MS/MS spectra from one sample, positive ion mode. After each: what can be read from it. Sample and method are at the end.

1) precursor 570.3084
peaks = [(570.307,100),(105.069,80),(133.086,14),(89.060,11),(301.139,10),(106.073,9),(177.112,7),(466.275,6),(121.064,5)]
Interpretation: Fragments with one fitting formula: 105.069 C8H9+, 89.060 C4H9O2+. Retention 739 s.

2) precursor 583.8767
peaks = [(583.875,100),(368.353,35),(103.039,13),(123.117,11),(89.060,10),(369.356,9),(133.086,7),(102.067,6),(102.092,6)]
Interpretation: Fragments with one fitting formula: 123.117 C9H15+, 103.039 C4H7O3+, 102.092 C5H12NO+, 89.060 C4H9O2+. Often a marker: 89.060 (polyethylene glycol unit); isomers are possible. Retention 1014 s.

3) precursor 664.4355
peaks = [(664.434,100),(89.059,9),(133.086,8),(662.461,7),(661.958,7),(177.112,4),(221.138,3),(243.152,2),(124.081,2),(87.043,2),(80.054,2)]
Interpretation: Fragments with one fitting formula: 89.059 C4H9O2+, 87.043 C4H7O2+. Often a marker: 89.059 (polyethylene glycol unit); isomers are possible. Retention 1002 s.

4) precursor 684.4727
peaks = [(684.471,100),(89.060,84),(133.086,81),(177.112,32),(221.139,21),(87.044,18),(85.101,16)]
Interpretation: Fragments with one fitting formula: 89.060 C4H9O2+, 87.044 C4H7O2+, 85.101 C6H13+. Often a marker: 89.060 (polyethylene glycol unit); isomers are possible. Candidate ion formulas, none certain: C37H66NO10+ (100% of fragment height). Retention 1000 s.

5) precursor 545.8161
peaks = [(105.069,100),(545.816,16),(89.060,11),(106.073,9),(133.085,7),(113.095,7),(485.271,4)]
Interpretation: Fragments with one fitting formula: 105.069 C8H9+, 89.060 C4H9O2+. Retention 732 s.

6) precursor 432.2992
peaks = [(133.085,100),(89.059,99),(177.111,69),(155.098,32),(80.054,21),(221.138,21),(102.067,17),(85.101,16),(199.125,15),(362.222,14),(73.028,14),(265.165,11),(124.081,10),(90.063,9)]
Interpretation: Fragments with one fitting formula: 89.059 C4H9O2+, 85.101 C6H13+, 73.028 C3H5O2+. Often a marker: 89.059 (polyethylene glycol unit); isomers are possible. Retention 686 s.

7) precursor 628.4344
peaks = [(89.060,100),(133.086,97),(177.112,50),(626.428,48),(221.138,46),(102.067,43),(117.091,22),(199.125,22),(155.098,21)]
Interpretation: Fragments with one fitting formula: 89.060 C4H9O2+. Often a marker: 89.060 (polyethylene glycol unit); isomers are possible. Candidate ion formulas, none certain: C34H63NO7P+ (89% of fragment height). Retention 920 s.

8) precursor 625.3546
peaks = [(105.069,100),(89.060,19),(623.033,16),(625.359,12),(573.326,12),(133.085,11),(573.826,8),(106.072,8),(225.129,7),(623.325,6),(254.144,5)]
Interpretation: Fragments with one fitting formula: 105.069 C8H9+, 89.060 C4H9O2+. Often a marker: 89.060 (polyethylene glycol unit); isomers are possible. Retention 729 s.

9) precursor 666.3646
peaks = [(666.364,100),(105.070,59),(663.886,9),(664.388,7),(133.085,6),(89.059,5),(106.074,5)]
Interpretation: Fragments with one fitting formula: 105.070 C8H9+, 89.059 C4H9O2+. Retention 808 s.

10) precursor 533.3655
peaks = [(533.365,100,"C26H54NaO9+ precursor"),(89.059,10,"C4H9O2+"),(133.085,8,"C6H13O3+"),(188.102,5),(177.111,5,"C8H17O4+"),(166.090,4)]
Interpretation: [M+Na]+ of C26H54O9; a weak lead is CCCCCCCCCCOCCOCCOCCOCCOCCOCCOCCOCCO or something close to it. Retention 694 s.
Possible structures for C26H54O9 [M+Na]+ (probability): CCCCCCCCCCOCCOCCOCCOCCOCCOCCOCCOCCO: 62% | none of these: 38%

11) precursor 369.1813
peaks = [(313.119,100,"C17H17N2O4+ loss of C4H8"),(83.049,78,"C5H7O+"),(369.182,25,"C21H25N2O4+ precursor"),(175.015,19),(314.123,14),(147.116,10,"C11H15+"),(257.056,9,"C13H9N2O4+"),(227.046,7,"C12H7N2O3+"),(129.069,6,"C10H9+"),(84.052,5)]
Interpretation: Best ion formula, uncertain: C21H25N2O4+. Retention 664 s.

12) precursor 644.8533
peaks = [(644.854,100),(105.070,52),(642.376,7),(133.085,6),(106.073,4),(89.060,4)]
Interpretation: Fragments with one fitting formula: 105.070 C8H9+, 89.060 C4H9O2+. Retention 812 s.

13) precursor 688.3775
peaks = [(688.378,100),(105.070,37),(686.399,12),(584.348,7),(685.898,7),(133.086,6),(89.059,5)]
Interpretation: Fragments with one fitting formula: 105.070 C8H9+, 89.059 C4H9O2+. Retention 810 s.

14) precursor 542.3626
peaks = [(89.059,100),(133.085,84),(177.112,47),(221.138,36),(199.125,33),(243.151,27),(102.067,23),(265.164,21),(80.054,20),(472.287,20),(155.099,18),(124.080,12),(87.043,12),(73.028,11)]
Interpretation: Fragments with one fitting formula: 89.059 C4H9O2+, 87.043 C4H7O2+, 73.028 C3H5O2+. Often a marker: 89.059 (polyethylene glycol unit); isomers are possible. Retention 685 s.

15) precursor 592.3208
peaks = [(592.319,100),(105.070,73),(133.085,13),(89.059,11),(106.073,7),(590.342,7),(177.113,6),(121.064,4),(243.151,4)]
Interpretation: Fragments with one fitting formula: 105.070 C8H9+, 89.059 C4H9O2+. Retention 738 s.

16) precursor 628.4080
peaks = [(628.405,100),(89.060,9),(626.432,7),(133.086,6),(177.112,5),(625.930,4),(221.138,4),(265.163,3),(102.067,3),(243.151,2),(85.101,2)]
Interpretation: Fragments with one fitting formula: 89.060 C4H9O2+, 85.101 C6H13+. Often a marker: 89.060 (polyethylene glycol unit); isomers are possible. Retention 921 s.

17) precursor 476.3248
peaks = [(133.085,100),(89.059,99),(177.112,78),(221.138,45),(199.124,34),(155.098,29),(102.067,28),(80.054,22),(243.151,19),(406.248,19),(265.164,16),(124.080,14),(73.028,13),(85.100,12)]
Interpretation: Fragments with one fitting formula: 89.059 C4H9O2+, 85.100 C6H13+, 73.028 C3H5O2+. Often a marker: 89.059 (polyethylene glycol unit); isomers are possible. Retention 686 s.

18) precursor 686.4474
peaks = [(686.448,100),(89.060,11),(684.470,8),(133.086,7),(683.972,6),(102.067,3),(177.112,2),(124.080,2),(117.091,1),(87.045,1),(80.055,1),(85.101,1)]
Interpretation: Fragments with one fitting formula: 89.060 C4H9O2+, 87.045 C4H7O2+, 85.101 C6H13+. Often a marker: 89.060 (polyethylene glycol unit); isomers are possible. Retention 999 s.

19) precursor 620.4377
peaks = [(89.060,100,"C4H9O2+"),(133.085,92,"C6H13O3+"),(540.008,71),(177.111,65,"C8H17O4+"),(265.165,35,"C12H25O6+"),(102.067,33),(221.139,33,"C10H21O5+")]
Interpretation: Best ion formula, uncertain: C32H62NO10+. Retention 1009 s.
Possible structures for C32H58O10 [M+NH4]+ (probability): CCCCCCCCc1ccc(OCCOCCOCCOCCOCCOCCOCCOCCOCCO)cc1: 11% | Igepal CA, CC(C)(C)CC(C)(C)c1ccc(OCCOCCOCCOCCOCCOCCOCCOCCOCCO)cc1: 3% | none of these: 86%

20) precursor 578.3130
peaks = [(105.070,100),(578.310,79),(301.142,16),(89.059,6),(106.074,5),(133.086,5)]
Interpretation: Fragments with one fitting formula: 105.070 C8H9+, 89.059 C4H9O2+. Retention 817 s.

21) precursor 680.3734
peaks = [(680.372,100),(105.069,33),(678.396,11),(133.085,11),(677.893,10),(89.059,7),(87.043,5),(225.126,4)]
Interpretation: Fragments with one fitting formula: 89.059 C4H9O2+, 87.043 C4H7O2+. Often a marker: 89.059 (polyethylene glycol unit); isomers are possible. Retention 728 s.

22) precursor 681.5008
peaks = [(194.115,100,"C9H17NNaO2+"),(352.246,70),(165.112,57,"C7H17O4+"),(81.018,38,"CH5O4+"),(210.110,16,"C9H17NNaO3+"),(150.089,15,"C7H13NNaO+"),(180.099,13,"C8H15NNaO2+"),(164.104,12,"C8H15NNaO+"),(306.241,12),(353.249,12),(193.107,10,"C8H17O5+"),(166.118,10),(94.026,10,"C3H5NNaO+"),(195.118,9)]
Interpretation: Best ion formula, uncertain: C36H70N2NaO8+. This ion alone may not settle the call. Retention 800 s.

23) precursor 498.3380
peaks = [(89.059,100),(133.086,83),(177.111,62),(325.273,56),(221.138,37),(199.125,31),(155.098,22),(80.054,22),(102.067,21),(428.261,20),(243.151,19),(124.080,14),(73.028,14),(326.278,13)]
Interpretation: Fragments with one fitting formula: 89.059 C4H9O2+, 73.028 C3H5O2+. Often a marker: 89.059 (polyethylene glycol unit); isomers are possible. Retention 686 s.

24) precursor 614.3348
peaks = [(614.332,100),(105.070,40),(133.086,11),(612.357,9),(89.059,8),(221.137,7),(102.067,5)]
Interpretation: Fragments with one fitting formula: 105.070 C8H9+, 89.059 C4H9O2+. Often a marker: 89.059 (polyethylene glycol unit); isomers are possible. Candidate ion formulas, none certain: C27H52NO14+ (85% of fragment height). Retention 722 s.

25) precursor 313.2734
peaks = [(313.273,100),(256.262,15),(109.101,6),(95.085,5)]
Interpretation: Best ion formula, uncertain: C19H37O3+. Retention 860 s.

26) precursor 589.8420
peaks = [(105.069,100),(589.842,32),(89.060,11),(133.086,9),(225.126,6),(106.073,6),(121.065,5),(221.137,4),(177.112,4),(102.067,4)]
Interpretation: Fragments with one fitting formula: 105.069 C8H9+, 89.060 C4H9O2+. Retention 731 s.

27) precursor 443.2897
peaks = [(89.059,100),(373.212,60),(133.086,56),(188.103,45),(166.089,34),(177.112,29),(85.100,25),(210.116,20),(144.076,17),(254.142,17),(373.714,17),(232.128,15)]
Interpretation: Fragments with one fitting formula: 144.076 C5H10N3O2+, 89.059 C4H9O2+, 85.100 C6H13+. Often a marker: 89.059 (polyethylene glycol unit); isomers are possible. Retention 688 s.

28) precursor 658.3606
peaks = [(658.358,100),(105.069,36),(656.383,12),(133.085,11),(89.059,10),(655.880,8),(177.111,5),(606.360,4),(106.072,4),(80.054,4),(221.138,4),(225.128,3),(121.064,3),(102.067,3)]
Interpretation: Fragments with one fitting formula: 105.069 C8H9+, 89.059 C4H9O2+. Often a marker: 89.059 (polyethylene glycol unit); isomers are possible. Retention 728 s.

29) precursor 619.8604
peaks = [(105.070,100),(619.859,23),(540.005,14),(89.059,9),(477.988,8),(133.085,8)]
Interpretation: Fragments with one fitting formula: 105.070 C8H9+, 89.059 C4H9O2+. Retention 817 s.

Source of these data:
Organism: Burkholderia cenocepacia
Mass spectrometer: impact II
This injection: method: positive mode, impact II; medium: M9 minimal medium; strain: J2315; genotype: wild type; extract: ethyl acetate
Project: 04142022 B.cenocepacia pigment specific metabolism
Tags: Burkholderia cenocepacia, pyomelanin, biotransformation, methylthiolation, SCFM2
Accession: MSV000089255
